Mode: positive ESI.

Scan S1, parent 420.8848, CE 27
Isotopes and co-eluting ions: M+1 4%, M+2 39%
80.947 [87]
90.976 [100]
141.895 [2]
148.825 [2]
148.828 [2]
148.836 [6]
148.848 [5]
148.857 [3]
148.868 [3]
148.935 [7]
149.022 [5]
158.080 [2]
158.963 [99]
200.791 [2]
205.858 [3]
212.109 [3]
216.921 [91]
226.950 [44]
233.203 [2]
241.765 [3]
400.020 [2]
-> Reads as inorganic or metal-containing ion. (p = 0.80). Retention time: 16.5 min.

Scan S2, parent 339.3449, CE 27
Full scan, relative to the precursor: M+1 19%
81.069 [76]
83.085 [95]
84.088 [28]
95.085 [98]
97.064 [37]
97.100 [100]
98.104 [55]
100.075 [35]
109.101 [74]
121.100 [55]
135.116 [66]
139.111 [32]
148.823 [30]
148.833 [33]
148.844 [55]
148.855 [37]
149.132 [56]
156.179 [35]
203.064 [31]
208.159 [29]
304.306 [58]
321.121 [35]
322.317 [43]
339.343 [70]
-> A weak lead: FA 22:1 amide, C22H43NO, [M+H]+. What was isolated is the M+1 isotope of that ion. (p = 0.53). Retention time: 17.3 min.

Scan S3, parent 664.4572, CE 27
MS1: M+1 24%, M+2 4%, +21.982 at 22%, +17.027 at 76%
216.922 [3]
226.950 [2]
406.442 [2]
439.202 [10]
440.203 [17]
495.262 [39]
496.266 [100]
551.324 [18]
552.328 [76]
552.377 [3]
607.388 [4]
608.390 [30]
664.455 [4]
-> [M+H]+ of C42H63O4P, probably Tris(2,4-di-tert-butylphenyl)phosphate, CC(C)(C)c1ccc(OP(=O)(Oc2ccc(C(C)(C)C)cc2C(C)(C)C)Oc2ccc(C(C)(C)C)cc2C(C)(C)C)c(C(C)(C)C)c1. What was isolated is the M+1 isotope of that ion. (p = 0.74). Retention time: 17.2 min.

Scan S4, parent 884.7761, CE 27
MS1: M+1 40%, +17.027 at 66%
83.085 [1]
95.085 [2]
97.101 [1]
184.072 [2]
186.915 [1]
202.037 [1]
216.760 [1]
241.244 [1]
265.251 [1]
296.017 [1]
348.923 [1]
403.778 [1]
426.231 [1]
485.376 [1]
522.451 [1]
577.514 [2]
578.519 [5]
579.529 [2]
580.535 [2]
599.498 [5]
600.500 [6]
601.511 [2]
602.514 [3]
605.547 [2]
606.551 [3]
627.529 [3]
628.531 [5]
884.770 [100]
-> Small ions: 97.101 C7H13+, 83.085 C6H11+. Retention time: 15.9 min.

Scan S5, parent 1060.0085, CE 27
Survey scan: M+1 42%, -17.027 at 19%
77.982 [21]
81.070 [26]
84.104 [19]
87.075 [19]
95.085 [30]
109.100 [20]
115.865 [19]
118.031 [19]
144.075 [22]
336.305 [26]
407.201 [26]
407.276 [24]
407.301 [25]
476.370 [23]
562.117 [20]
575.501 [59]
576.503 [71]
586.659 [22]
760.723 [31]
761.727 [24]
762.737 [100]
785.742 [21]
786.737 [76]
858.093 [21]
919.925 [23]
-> Composition C68H132NO6+; not identified further. Likely class: Glycerolipids. What was isolated is the M+1 isotope of that ion. (p = 0.98). Retention time: 17.2 min.

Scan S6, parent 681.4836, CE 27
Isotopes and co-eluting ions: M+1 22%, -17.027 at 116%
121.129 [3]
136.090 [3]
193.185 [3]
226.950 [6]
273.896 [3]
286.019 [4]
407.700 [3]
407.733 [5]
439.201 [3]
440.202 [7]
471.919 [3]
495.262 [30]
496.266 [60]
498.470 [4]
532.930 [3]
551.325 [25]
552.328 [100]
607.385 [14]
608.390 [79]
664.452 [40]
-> Best ion formula, uncertain: C42H67NO4P+. Likely class: Organic phosphoric acids and derivatives. What was isolated is the M+1 isotope of that ion. (p = 0.89). Retention time: 17.6 min.

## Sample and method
Organism: Helicoverpa armigera
Mass spectrometer: Thermo Fusion Tribrid Orbitrap
This injection: method: positive mode; material: whole larvae; medium: artificial diet; treatment: artificial diet (control); time: mid response (12-24 h); sample source: Mid
Title: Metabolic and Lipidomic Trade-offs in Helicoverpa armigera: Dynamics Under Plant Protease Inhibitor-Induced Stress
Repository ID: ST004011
